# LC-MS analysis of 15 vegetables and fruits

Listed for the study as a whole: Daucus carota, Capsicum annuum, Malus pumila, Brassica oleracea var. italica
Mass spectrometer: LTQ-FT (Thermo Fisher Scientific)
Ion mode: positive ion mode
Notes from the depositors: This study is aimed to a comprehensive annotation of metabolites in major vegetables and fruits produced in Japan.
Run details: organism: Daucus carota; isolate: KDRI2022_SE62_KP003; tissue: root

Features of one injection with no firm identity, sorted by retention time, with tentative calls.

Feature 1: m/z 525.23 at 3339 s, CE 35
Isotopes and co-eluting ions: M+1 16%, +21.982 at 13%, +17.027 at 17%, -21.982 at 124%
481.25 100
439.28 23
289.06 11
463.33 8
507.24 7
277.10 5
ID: Best ion formula, uncertain: C24H38NaO11+. The call may need more than this one scan.

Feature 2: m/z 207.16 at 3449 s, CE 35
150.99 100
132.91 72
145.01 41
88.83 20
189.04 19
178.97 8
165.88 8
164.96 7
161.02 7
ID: Best ion formula, uncertain: C10H23O4+. The call may need more than this one scan.

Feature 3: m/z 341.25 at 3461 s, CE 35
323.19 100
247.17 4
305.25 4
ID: Best ion formula, uncertain: C23H33O2+. The call may need more than this one scan.

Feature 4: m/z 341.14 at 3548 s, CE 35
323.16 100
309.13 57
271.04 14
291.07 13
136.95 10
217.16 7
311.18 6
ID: Best ion formula, uncertain: C20H21O5+. The call may need more than this one scan.

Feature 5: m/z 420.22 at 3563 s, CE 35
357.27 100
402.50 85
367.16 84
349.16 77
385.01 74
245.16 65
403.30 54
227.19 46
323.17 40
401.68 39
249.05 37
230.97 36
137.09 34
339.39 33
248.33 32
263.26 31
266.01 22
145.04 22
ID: Best ion formula, uncertain: C19H34NO9+. The call may need more than this one scan.

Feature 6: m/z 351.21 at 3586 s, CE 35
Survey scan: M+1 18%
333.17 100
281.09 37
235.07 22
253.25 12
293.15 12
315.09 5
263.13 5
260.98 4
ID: Best ion formula, uncertain: C18H32NaO5+. The call may need more than this one scan.

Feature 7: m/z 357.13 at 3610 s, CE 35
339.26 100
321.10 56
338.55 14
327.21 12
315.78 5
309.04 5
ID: Best ion formula, uncertain: C20H21O6+. The call may need more than this one scan.

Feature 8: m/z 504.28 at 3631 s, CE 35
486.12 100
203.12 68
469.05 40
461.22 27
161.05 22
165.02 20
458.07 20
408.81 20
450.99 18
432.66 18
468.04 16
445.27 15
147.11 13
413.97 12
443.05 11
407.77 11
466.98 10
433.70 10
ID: Best ion formula, uncertain: C24H42NO10+. The call may need more than this one scan.
